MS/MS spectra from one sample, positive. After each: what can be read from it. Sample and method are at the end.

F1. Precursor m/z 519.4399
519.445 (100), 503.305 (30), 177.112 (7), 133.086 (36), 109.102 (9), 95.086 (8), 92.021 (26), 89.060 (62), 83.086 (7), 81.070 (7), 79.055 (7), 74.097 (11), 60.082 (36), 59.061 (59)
Small ions: 109.102 C8H13+, 95.086 C7H11+, 89.060 C4H9O2+, 83.086 C6H11+, 81.070 C6H9+, 79.055 C6H7+, 74.097 C4H12N+. Often a marker: 89.060 (polyethylene glycol unit); isomers are possible. RT 596 s.

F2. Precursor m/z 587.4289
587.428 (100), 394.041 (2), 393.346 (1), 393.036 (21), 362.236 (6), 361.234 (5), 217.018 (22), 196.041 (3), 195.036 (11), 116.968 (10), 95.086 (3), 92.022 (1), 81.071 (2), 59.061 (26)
Small ions: 95.086 C7H11+, 81.071 C6H9+. RT 406 s.

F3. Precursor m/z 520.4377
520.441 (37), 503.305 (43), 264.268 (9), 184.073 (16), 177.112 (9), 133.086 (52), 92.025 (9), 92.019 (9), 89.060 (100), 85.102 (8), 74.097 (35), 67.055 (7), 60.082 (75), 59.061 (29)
Small ions: 92.025 C4H2N3+, 89.060 C4H9O2+, 85.102 C6H13+, 74.097 C4H12N+, 67.055 C5H7+. Often a marker: 89.060 (polyethylene glycol unit); isomers are possible. RT 625 s.

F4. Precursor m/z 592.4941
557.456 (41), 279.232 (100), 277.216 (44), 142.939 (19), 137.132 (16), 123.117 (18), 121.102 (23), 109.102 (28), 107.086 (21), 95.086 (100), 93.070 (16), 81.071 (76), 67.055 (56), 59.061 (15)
Ion C36H66NO5+, likely [M+NH4]+ of C36H62O5; structure open. RT 364 s.
Fragment ions: 67.055 = C5H7+ | 81.071 = C6H9+ | 93.070 = C7H9+ | 95.086 = C7H11+ | 107.086 = C8H11+ | 109.102 = C8H13+ | 121.102 = C9H13+ | 123.117 = C9H15+ | 137.132 = C10H17+

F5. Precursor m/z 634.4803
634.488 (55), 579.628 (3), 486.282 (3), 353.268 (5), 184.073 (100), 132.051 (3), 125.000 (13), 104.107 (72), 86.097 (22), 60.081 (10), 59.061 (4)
Small ions: 104.107 C5H14NO+, 86.097 C5H12N+, 60.081 C3H10N+. Often a marker: 104.107 (choline); isomers are possible. RT 625 s.

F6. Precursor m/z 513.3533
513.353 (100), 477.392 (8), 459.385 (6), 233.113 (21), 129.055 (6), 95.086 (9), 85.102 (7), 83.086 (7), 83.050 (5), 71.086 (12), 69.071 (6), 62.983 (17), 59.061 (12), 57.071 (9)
Small ions: 129.055 C6H9O3+, 95.086 C7H11+, 85.102 C6H13+, 83.086 C6H11+, 83.050 C5H7O+, 71.086 C5H11+, 69.071 C5H9+. RT 407 s.

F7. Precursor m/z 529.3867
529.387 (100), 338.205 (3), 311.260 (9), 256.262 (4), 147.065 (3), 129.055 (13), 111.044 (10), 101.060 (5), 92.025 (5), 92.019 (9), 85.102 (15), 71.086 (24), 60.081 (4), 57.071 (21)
Small ions: 129.055 C6H9O3+, 111.044 C6H7O2+, 101.060 C5H9O2+, 92.025 C4H2N3+, 85.102 C6H13+, 71.086 C5H11+, 60.081 C3H10N+. RT 351 s.

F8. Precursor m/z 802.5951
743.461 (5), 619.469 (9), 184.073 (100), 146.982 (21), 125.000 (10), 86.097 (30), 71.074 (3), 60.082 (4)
Probably PC 36:2;O, C44H84NO9P, as [M+H]+. RT 706 s.
Fragment ions: 86.097 = C5H12N+ | 125.000 = C2H6O4P+ | 184.073 = C5H15NO4P+

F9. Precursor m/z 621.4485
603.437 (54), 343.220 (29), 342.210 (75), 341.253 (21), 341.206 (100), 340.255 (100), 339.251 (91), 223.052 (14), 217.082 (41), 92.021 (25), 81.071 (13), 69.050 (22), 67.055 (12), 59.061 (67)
Small ions: 81.071 C6H9+, 67.055 C5H7+. RT 604 s.

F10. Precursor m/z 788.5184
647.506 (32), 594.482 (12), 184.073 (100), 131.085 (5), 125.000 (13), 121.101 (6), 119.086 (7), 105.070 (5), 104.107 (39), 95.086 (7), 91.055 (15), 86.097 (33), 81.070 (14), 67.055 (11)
Tentative composition C43H76NNaO8P+. This ion alone may not settle the call. RT 720 s.
Fragment ions: 67.055 = C5H7+ | 81.070 = C6H9+ | 86.097 = C5H12N+ | 91.055 = C7H7+ | 95.086 = C7H11+ | 104.107 = C5H14NO+ | 105.070 = C8H9+ | 119.086 = C9H11+ | 121.101 = C9H13+ | 131.085 = C10H11+ | 647.506 = C39H70NO4P+•

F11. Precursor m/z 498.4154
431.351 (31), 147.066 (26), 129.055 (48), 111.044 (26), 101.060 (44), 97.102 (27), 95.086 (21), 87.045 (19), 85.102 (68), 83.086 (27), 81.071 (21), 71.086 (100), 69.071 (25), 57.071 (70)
Small ions: 147.066 C6H11O4+, 129.055 C6H9O3+, 111.044 C6H7O2+, 101.060 C5H9O2+, 97.102 C7H13+, 95.086 C7H11+, 87.045 C4H7O2+, 85.102 C6H13+, 83.086 C6H11+, 81.071 C6H9+, 71.086 C5H11+, 69.071 C5H9+. RT 463 s.

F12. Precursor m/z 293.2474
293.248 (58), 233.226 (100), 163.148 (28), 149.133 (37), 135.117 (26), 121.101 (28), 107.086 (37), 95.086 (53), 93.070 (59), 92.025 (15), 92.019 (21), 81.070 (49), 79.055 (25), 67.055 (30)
Composition C19H33O2+; not identified further. RT 332 s.
Fragment ions: 67.055 = C5H7+ | 79.055 = C6H7+ | 81.070 = C6H9+ | 93.070 = C7H9+ | 95.086 = C7H11+ loss of C12H22O2 | 107.086 = C8H11+ loss of C11H22O2 | 121.101 = C9H13+ loss of C10H20O2 | 135.117 = C10H15+ loss of C9H18O2 | 149.133 = C11H17+ loss of C8H16O2 | 163.148 = C12H19+ loss of C7H14O2 | 293.248 = C19H33O2+ (precursor)

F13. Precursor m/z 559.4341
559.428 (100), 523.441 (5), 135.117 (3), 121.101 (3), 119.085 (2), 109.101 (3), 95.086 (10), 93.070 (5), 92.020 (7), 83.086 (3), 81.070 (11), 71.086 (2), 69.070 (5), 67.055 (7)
Tentative formulas, best first: C35H59O5+, score 0.14. Small ions: 109.101 C8H13+, 95.086 C7H11+, 93.070 C7H9+, 83.086 C6H11+, 81.070 C6H9+, 71.086 C5H11+, 69.070 C5H9+, 67.055 C5H7+. RT 606 s.

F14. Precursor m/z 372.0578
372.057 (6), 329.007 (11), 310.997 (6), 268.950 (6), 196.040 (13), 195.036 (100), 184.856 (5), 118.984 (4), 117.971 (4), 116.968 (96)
Not annotated. RT 365 s.

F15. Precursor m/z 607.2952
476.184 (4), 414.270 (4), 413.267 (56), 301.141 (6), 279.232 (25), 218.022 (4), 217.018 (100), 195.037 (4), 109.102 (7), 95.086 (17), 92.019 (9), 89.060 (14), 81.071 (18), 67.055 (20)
Small ions: 109.102 C8H13+, 95.086 C7H11+, 89.060 C4H9O2+, 81.071 C6H9+, 67.055 C5H7+. RT 757 s.

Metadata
Species: Homo sapiens
MS platform: Q-Exactive MS
Study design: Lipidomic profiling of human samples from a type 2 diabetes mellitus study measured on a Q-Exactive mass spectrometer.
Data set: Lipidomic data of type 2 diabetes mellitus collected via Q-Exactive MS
